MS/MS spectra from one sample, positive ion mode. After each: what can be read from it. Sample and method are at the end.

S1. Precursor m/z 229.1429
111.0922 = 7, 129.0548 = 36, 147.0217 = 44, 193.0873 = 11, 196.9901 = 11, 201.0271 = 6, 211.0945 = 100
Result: Tentative composition C12H21O4+. This scan alone may not settle the call. Much of the strong signal is not assigned to this ion. Retention 9.3 min.

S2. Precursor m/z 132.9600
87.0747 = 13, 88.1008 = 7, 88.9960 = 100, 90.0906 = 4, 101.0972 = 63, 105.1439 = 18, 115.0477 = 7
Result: Likely inorganic or metal-containing ion. This scan alone may not settle the call. Retention 9.3 min.

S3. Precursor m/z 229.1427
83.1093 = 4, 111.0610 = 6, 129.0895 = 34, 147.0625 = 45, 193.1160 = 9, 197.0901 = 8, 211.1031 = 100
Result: Composition C12H21O4+; not identified further. This scan alone may not settle the call. Much of the strong signal is not assigned to this ion. Retention 9.3 min.

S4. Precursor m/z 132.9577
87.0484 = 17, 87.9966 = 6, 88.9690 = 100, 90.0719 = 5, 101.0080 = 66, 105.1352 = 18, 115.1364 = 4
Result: Likely inorganic or metal-containing ion. This scan alone may not settle the call. Retention 9.3 min.

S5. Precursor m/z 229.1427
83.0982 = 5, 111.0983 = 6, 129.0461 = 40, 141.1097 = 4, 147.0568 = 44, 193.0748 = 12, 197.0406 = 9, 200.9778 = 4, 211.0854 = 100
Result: Composition C12H21O4+; not identified further. This scan alone may not settle the call. Much of the strong signal is not assigned to this ion. Retention 9.3 min.

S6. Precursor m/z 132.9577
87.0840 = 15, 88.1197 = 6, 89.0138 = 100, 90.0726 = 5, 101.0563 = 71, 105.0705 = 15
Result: Likely inorganic or metal-containing ion. This scan alone may not settle the call. Retention 9.3 min.

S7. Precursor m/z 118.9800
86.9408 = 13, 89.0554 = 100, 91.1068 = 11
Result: Likely inorganic or metal-containing ion. This scan alone may not settle the call. Retention 9.3 min.

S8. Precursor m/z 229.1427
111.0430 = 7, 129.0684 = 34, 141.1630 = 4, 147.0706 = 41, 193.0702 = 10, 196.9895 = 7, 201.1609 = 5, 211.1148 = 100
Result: Tentative composition C12H21O4+. This scan alone may not settle the call. Much of the strong signal is not assigned to this ion. Retention 9.3 min.

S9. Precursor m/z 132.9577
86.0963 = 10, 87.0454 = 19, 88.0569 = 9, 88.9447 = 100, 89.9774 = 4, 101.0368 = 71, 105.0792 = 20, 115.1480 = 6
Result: Likely inorganic or metal-containing ion. This scan alone may not settle the call. Retention 9.3 min.

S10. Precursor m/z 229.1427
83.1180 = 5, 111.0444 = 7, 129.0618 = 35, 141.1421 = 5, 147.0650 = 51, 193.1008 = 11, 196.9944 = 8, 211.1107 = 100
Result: Tentative composition C12H21O4+. This scan alone may not settle the call. Much of the strong signal is not assigned to this ion. Retention 9.3 min.

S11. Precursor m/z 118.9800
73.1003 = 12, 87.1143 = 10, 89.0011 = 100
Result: Likely inorganic or metal-containing ion. This scan alone may not settle the call. Retention 9.3 min.

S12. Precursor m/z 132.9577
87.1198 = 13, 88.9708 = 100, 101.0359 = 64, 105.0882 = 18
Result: Likely inorganic or metal-containing ion. This scan alone may not settle the call. Retention 9.3 min.

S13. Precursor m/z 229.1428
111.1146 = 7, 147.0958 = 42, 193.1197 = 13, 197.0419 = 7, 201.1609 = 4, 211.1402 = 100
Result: Tentative composition C12H21O4+. This scan alone may not settle the call. Much of the strong signal is not assigned to this ion. Retention 9.3 min.

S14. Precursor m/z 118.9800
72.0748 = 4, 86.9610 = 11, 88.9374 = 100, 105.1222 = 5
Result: Likely inorganic or metal-containing ion. This scan alone may not settle the call. Retention 9.3 min.

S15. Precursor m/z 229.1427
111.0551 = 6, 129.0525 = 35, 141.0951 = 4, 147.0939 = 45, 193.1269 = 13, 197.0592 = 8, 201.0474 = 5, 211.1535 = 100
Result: Tentative composition C12H21O4+. This scan alone may not settle the call. Much of the strong signal is not assigned to this ion. Retention 9.4 min.

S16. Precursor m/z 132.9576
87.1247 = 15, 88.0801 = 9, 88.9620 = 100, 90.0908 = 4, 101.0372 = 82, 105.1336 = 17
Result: Likely inorganic or metal-containing ion. This scan alone may not settle the call. Retention 9.4 min.

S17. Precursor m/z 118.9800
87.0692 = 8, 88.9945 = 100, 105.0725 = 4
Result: Likely inorganic or metal-containing ion. This scan alone may not settle the call. Retention 9.4 min.

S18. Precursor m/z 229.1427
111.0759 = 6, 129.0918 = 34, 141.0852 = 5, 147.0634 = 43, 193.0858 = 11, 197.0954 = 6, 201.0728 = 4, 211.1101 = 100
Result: Tentative composition C12H21O4+. This scan alone may not settle the call. Much of the strong signal is not assigned to this ion. Retention 9.4 min.

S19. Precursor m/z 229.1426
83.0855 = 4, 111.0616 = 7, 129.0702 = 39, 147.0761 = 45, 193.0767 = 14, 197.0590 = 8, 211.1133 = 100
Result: Tentative composition C12H21O4+. This scan alone may not settle the call. Much of the strong signal is not assigned to this ion. Retention 9.4 min.

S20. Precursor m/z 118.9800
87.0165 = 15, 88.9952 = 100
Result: Likely inorganic or metal-containing ion. This scan alone may not settle the call. Retention 9.4 min.

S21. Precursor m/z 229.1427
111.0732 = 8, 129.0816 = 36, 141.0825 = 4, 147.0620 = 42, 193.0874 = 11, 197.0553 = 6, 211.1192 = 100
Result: Tentative composition C12H21O4+. This scan alone may not settle the call. Much of the strong signal is not assigned to this ion. Retention 9.4 min.

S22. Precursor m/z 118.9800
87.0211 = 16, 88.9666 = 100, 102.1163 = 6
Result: Likely inorganic or metal-containing ion. This scan alone may not settle the call. Retention 9.4 min.

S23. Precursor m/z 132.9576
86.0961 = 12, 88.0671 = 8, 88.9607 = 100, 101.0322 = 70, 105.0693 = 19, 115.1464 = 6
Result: Likely inorganic or metal-containing ion. This scan alone may not settle the call. Retention 9.4 min.

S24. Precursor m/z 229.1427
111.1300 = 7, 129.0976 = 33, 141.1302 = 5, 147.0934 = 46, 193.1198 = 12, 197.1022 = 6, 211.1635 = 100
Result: Tentative composition C12H21O4+. This scan alone may not settle the call. Much of the strong signal is not assigned to this ion. Retention 9.4 min.

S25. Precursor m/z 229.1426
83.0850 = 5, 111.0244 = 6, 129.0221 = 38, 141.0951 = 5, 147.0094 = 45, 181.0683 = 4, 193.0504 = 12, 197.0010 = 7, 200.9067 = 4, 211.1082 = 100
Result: Tentative composition C12H21O4+. This scan alone may not settle the call. Much of the strong signal is not assigned to this ion. Retention 9.5 min.

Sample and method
Sample origin: Homo sapiens
Instrument: LTQ Orbitrap Velos (Thermo Scientific)
Sample: material: maternal plasma
Study: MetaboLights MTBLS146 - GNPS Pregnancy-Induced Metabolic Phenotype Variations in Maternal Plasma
